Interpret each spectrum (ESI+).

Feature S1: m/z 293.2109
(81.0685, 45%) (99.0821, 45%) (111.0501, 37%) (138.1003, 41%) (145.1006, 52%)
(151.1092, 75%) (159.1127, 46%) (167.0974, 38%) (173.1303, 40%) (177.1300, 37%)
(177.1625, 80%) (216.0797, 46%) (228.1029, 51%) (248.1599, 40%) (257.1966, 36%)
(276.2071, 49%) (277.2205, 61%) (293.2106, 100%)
The ion is C18H29O3+. Much of the strong signal is not assigned to this ion. It comes off at 4.9 min.

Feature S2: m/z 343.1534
(105.0345, 17%) (107.0522, 8%) (109.0648, 9%)(C7H9O+) (147.0812, 8%) (151.0737, 7%)
(163.0745, 100%)(C10H11O2+ loss of C10H12O3) (172.1377, 8%) (175.1486, 8%) (215.1398, 7%) (217.1973, 7%)
(253.1543, 8%) (292.2003, 8%) (305.2120, 12%) (307.1917, 15%) (307.2216, 12%)
(309.2043, 11%) (311.2231, 8%) (325.2360, 7%)
Likely Di(propylene glycol) dibenzoate, CC(COCC(C)OC(=O)c1ccccc1)OC(=O)c1ccccc1 or a close isomer (C20H22O5, [M+H]+). Confidence 0.75. It comes off at 4.9 min.
Chance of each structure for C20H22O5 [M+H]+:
  Di(propylene glycol) dibenzoate, CC(COCC(C)OC(=O)c1ccccc1)OC(=O)c1ccccc1 (0.43)
  3-(3-benzoyloxypropoxy)propyl benzoate, O=C(OCCCOCCCOC(=O)c1ccccc1)c1ccccc1 (0.07)
  2-(2-benzoyloxypropoxy)propyl benzoate, CC(COC(=O)c1ccccc1)OCC(C)OC(=O)c1ccccc1 (0.05)
  something else (0.45)

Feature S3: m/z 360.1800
(78.9897, 6%) (105.0323, 26%)(C7H5O+) (105.0888, 7%) (107.0871, 6%) (123.0841, 10%)
(125.0664, 7%) (163.0748, 100%)(C10H11O2+ loss of C10H15NO3) (164.0774, 17%) (179.0279, 5%) (187.0960, 10%)(C9H15O4+ loss of C11H11NO)
(187.1287, 6%) (215.1805, 6%) (231.0877, 6%) (247.2118, 6%) (275.0782, 6%)
(341.2405, 12%) (343.2096, 11%) (343.6982, 6%)
Tentative composition C20H26NO5+. Confidence 0.60. It comes off at 5.0 min.

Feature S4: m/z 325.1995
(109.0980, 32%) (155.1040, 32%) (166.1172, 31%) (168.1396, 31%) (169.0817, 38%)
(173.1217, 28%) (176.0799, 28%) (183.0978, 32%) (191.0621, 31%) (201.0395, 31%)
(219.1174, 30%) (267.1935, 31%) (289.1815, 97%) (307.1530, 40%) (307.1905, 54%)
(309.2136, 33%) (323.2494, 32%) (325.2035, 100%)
No confident formula. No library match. It comes off at 5.1 min.

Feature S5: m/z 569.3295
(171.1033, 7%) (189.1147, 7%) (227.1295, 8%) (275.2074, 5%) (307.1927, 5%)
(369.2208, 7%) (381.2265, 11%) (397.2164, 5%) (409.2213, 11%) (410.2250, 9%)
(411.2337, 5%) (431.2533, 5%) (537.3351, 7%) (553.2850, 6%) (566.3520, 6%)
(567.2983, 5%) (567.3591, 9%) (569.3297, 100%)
Tentative composition C28H50NaO10+. Another ion of the same compound would help confirm this. It comes off at 5.2 min.

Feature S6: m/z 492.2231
(105.0317, 11%) (111.8896, 5%) (117.0892, 46%) (125.0980, 5%) (149.0204, 5%)
(149.0585, 100%)(C9H9O2+) (150.0618, 8%) (163.0758, 18%) (193.0855, 20%)(C11H13O3+) (194.0874, 8%)
(211.0965, 11%)(C11H15O4+) (265.1074, 6%)(C14H17O5+) (341.1040, 19%) (342.1064, 5%) (475.1984, 11%)
(489.3065, 5%) (490.3022, 9%) (490.3414, 5%)
Tentative composition C25H34NO9+. Another ion of the same compound would help confirm this. Confidence 0.58. It comes off at 5.2 min.

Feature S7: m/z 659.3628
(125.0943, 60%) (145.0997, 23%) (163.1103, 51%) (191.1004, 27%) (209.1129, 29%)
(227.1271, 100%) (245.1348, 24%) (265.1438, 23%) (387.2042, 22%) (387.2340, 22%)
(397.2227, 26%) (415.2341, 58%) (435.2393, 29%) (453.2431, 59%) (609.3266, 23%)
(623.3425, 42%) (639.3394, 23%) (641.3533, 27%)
Tentative composition C33H55O13+. This scan alone may not settle the call. It comes off at 5.2 min.

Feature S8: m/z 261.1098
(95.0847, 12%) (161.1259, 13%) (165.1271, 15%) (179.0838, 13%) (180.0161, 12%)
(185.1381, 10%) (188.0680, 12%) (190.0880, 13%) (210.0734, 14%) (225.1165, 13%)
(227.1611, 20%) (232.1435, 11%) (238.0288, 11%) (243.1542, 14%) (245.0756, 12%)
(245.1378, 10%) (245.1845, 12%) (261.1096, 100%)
The ion is C13H18NaO4+. Another ion of the same compound would help confirm this. It comes off at 5.3 min.

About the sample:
Organism or sample type: Homo sapiens
MS platform: maXis
Preparation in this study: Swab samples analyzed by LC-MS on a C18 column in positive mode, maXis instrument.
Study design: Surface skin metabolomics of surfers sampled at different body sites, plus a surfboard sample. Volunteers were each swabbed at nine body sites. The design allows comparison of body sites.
This injection: material: skin swab, eye; method: C18 column, positive mode, maXis
Project: Surferbiome London
